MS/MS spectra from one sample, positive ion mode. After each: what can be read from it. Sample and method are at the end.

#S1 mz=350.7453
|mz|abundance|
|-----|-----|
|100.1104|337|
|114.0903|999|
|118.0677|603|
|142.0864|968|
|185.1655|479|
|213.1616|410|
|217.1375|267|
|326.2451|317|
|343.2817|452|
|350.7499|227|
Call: By mass alone: 100.1104 C6H14N+. Formula: undetermined. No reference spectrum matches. Retention 5.0 min.

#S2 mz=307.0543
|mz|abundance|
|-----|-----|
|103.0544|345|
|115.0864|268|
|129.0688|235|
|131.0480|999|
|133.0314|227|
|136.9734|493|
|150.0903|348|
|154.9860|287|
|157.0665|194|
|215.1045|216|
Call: Tentative formulas, best first: C14H15N2O2S2+ 0.34. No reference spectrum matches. Retention 6.3 min.

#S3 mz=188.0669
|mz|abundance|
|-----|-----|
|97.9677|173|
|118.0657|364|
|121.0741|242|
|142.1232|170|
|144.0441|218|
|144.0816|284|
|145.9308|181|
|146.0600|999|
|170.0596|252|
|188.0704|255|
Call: Ion formula probably C9H11NNaO2+. Much of the strong signal is not assigned to this ion. Retention 4.8 min.

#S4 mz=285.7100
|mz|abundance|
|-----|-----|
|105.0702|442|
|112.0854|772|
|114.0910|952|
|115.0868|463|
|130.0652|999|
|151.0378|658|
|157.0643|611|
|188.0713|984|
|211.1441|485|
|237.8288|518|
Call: Formula: undetermined. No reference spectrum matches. Retention 4.7 min.

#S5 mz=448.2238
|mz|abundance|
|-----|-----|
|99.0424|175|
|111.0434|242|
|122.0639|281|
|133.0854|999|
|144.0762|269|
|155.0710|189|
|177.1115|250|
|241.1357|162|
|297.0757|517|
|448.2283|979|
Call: Tentative formulas, best first: C23H34N3O4S+ 0.12. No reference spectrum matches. Retention 5.6 min.

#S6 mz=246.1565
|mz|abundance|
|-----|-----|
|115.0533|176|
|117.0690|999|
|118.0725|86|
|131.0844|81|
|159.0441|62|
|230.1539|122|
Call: Tentative formulas, best first: C14H20N3O+ 0.09. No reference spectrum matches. Retention 5.1 min.

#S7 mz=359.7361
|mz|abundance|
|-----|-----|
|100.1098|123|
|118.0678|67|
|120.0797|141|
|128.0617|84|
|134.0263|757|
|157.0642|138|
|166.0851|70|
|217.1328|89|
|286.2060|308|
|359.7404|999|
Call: By mass alone: 100.1098 C6H14N+. Formula: undetermined. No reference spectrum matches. Retention 4.9 min.

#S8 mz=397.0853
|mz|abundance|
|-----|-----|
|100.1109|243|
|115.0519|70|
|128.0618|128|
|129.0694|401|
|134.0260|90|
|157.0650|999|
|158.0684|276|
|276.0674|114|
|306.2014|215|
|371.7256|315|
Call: By mass alone: 100.1109 C6H14N+. Formula: undetermined. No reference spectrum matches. Retention 5.8 min.

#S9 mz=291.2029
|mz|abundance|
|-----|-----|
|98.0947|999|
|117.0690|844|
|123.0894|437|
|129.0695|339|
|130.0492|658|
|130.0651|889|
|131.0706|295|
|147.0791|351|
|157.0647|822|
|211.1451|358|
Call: By mass alone: 98.0947 C6H12N+. Tentative formulas, best first: C17H27N2O2+ 0.14. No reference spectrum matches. Retention 5.3 min.

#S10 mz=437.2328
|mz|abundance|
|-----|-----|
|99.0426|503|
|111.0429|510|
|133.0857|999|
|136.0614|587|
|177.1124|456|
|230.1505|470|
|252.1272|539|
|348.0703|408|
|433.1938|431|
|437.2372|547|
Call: Formula: undetermined. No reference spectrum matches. Retention 5.6 min.

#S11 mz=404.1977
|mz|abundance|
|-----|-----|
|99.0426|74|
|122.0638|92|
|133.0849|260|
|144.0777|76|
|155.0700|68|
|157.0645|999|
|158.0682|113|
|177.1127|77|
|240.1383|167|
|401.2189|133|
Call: Tentative formulas, best first: C21H30N3O3S+ 0.15. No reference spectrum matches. Retention 5.4 min.

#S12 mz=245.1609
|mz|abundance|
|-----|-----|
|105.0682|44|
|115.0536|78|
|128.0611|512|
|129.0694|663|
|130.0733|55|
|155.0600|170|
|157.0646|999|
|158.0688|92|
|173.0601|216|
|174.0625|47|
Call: Tentative formulas, best first: C15H21N2O+ 0.16. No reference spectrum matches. Retention 5.6 min.

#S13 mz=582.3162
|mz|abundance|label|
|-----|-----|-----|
|102.0661|231||
|124.0799|263||
|133.0856|999|C6H13O3+|
|146.0936|101||
|155.0987|317||
|177.1124|531|C8H17O4+|
|199.1257|147|C12H20Cl+|
|221.1386|214|C10H21O5+|
|243.1517|82|C14H24ClO+|
|582.3237|476|C24H53ClNO12+ (precursor)|
Call: Ion formula probably C24H53ClNO12+. Confidence 0.58. Retention 6.1 min.
Ranked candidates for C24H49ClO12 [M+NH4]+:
OCCOCCOCCOCCOCCOCCOCCOCCOCCOCCOCCOCCCl (50%)
none of these (50%)

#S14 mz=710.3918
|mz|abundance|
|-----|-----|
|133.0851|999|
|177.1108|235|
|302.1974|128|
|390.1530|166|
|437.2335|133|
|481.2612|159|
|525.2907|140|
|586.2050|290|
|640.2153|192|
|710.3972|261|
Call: Tentative formulas, best first: C33H60NO15+ 0.16. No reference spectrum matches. Retention 6.0 min.

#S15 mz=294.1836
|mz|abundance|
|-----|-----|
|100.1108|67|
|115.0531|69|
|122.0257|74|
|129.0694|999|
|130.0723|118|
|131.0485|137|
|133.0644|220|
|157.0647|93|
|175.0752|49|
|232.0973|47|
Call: Tentative formulas, best first: C20H24NO+ 0.83. If right, neutral C20H23NO, [M+H]+. Assuming C20H24NO+: assigned ions: 157.0647 C11H9O+, 133.0644 C9H9O+, 131.0485 C9H7O+, 129.0694 C10H9+, 115.0531 C9H7+, 100.1108 C6H14N+. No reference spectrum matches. Retention 5.0 min.

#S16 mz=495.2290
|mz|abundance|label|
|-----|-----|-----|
|131.0485|375|C9H7O+|
|150.0547|225|C8H8NO2+|
|215.1073|325|C14H15O2+|
|232.1331|304|C14H18NO2+|
|250.1441|425|C14H20NO3+|
|399.1918|193|C22H27N2O5+ (loss of C2H8O4)|
|408.1656|181||
|477.2232|999|C24H33N2O8+ (loss of H2O)|
|478.2262|211||
|495.2345|621|C24H35N2O9+ (precursor)|
Call: Ion formula probably C24H35N2O9+. Confidence 0.58. Retention 6.3 min.
Ranked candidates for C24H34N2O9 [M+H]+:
CC(C)CC(NC(=O)C(O)C(O)C1CC(=O)OC(C)(O)C(C)N1)C1Cc2cccc(O)c2C(=O)O1 (38%)
Bacilosarcin C, CC(C)CC(NC(=O)C(O)C1OC(C)(O)C(C)NC1CC(=O)O)C1Cc2cccc(O)c2C(=O)O1 (8%)
none of these (54%)

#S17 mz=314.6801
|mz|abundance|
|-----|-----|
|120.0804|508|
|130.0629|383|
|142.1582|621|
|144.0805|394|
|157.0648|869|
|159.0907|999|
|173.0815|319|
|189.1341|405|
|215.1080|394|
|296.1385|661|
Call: Formula: undetermined. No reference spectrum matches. Retention 5.6 min.

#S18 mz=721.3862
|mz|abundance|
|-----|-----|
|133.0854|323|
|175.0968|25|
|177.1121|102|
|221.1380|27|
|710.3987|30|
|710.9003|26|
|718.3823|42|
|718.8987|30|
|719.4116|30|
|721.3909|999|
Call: Tentative formulas, best first: C42H57O10+ 0.11. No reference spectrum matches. Retention 6.0 min.

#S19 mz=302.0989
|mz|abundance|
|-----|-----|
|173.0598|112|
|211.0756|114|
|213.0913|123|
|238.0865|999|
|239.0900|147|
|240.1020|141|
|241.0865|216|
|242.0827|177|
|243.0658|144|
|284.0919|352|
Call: Reads as metal adduct ion. Confidence 0.71. Retention 5.9 min.

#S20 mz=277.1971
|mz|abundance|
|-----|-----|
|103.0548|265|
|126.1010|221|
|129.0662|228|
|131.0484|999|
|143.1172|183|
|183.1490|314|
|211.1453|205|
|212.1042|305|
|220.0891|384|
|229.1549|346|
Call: Formula: undetermined. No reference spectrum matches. Retention 4.8 min.

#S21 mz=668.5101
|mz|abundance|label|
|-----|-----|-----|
|133.0854|271||
|149.0712|487|C8H9N2O+|
|209.0914|274|C10H13N2O3+|
|213.1565|251||
|229.1542|444|C11H21N2O3+|
|255.1327|350||
|326.2397|279||
|365.1703|307||
|383.1787|325||
|668.5170|999|C33H66N9O5+ (precursor)|
Call: Ion C33H66N9O5+, likely [M+H]+ of C33H65N9O5; structure open. Class: Carboxylic acids and derivatives. This scan alone may not settle the call. Confidence 0.82. Retention 5.1 min.
Ranked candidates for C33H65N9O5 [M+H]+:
mevalagmapeptide, CNC(C(=O)NC(C(=O)N(C)C(C(=O)N(C)C(C(=O)NC(C(=O)NCCCCN=C(N)N)C(C)C)C(C)C)C(C)C)C(C)C)C(C)C (24%)
none of these (76%)

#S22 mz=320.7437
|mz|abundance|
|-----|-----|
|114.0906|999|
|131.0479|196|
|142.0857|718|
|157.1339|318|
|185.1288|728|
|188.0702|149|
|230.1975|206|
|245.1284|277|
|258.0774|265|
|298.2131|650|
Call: Formula: undetermined. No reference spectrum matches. Retention 4.8 min.

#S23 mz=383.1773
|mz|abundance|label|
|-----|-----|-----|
|107.0688|145|C4H11O3+|
|111.0430|300|C6H7O2+|
|131.0486|188|C9H7O+|
|149.0703|999|C8H9N2O+|
|155.0697|503|C8H11O3+|
|167.0816|132|C8H11N2O2+|
|175.0506|141|C9H7N2O2+|
|193.0970|336|C10H13N2O2+|
|231.1128|285|C13H15N2O2+|
|259.1076|337||
Call: Ion C18H27N2O7+, likely [M+H]+ of C18H26N2O7; structure open. This scan alone may not settle the call. Confidence 0.85. Retention 5.1 min.

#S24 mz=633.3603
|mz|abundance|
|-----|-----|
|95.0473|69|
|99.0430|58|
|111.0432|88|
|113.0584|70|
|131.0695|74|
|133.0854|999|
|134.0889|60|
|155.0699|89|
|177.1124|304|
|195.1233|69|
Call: Tentative formulas, best first: C35H53O10+ 0.37. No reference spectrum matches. Retention 5.9 min.

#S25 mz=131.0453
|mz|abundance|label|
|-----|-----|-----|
|95.0479|157||
|102.0453|133||
|103.0530|999|C8H7+ (loss of CO)|
|104.0565|132||
|105.0437|252||
Call: Ion C9H7O+, likely [M+H]+ of C9H6O; structure open. Confidence 0.72. Retention 6.2 min.

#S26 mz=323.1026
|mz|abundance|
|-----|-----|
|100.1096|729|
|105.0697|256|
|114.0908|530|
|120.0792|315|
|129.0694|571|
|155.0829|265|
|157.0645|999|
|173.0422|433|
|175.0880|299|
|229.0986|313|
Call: By mass alone: 105.0697 C8H9+, 100.1096 C6H14N+. Tentative formulas, best first: C15H19N2O4S+ 0.24. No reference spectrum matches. Retention 5.3 min.

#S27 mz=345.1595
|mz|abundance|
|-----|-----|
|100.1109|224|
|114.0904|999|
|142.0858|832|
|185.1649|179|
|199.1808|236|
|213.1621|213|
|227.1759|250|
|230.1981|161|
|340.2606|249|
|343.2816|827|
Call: By mass alone: 100.1109 C6H14N+. Formula: undetermined. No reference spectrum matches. Retention 5.1 min.

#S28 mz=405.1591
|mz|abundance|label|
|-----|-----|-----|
|128.0689|22||
|157.0646|29|C11H9O+|
|242.1543|97|C16H20NO+|
|243.1578|27||
|277.1157|60||
|317.1098|29||
|401.1677|56||
|402.1711|25||
|403.2369|21||
|405.1637|999|C18H26N2NaO7+ (precursor)|
Call: Ion formula probably C18H26N2NaO7+. This ion alone may not settle the call. Confidence 0.62. Retention 5.1 min.

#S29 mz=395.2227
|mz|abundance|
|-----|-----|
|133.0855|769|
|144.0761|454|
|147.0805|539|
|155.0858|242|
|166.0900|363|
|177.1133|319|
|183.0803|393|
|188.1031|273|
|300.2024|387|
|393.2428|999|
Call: Formula: undetermined. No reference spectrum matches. Retention 5.5 min.

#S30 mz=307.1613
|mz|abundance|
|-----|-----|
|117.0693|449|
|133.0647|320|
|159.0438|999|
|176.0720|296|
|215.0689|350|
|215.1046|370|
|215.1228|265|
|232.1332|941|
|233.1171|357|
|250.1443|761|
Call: Tentative formulas, best first: C16H23N2O4+ 0.14. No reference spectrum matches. Retention 5.8 min.

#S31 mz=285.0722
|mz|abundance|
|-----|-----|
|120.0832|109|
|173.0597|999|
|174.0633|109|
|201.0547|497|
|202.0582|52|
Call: Tentative formulas, best first: C11H14ClN4O3+ 0.14. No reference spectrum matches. Retention 5.6 min.

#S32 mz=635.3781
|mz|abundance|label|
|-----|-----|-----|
|126.0548|61||
|133.0856|999|C6H13O3+|
|175.0959|68|C8H15O4+|
|177.1127|441|C8H17O4+|
|213.1241|104|C15H17O+|
|221.1404|86||
|230.1377|60||
|326.2084|75||
|331.0811|83||
|423.2597|78||
Call: Tentatively HO-PEG14-OH, OCCOCCOCCOCCOCCOCCOCCOCCOCCOCCOCCOCCOCCOCCO (C28H58O15, [M+H]+). Class: Organooxygen compounds. Confidence 0.54. Retention 5.2 min.
Ranked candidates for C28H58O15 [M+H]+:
HO-PEG14-OH, OCCOCCOCCOCCOCCOCCOCCOCCOCCOCCOCCOCCOCCOCCO (54%)
none of these (46%)

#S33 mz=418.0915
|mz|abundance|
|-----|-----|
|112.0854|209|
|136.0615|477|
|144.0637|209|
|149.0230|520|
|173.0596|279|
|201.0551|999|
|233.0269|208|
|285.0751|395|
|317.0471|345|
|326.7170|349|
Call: Tentative formulas, best first: C15H20N3O9S+ 0.11. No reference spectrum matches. Retention 5.3 min.

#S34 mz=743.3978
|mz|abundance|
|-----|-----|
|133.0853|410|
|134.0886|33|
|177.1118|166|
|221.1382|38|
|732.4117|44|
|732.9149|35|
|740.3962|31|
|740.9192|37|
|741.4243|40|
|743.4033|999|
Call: Tentative formulas, best first: C41H59O12+ 0.09. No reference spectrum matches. Retention 6.1 min.

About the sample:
Species: Photorhabdus or Xenorhabdus
Mass spectrometer: impact
Preparation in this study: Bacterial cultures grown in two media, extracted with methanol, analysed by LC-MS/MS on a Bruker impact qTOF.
Material: bacterial culture extract
Method: Bruker impact qTOF LC-MS/MS
Extract: methanol
Data set: PhotoXeno Thai screen
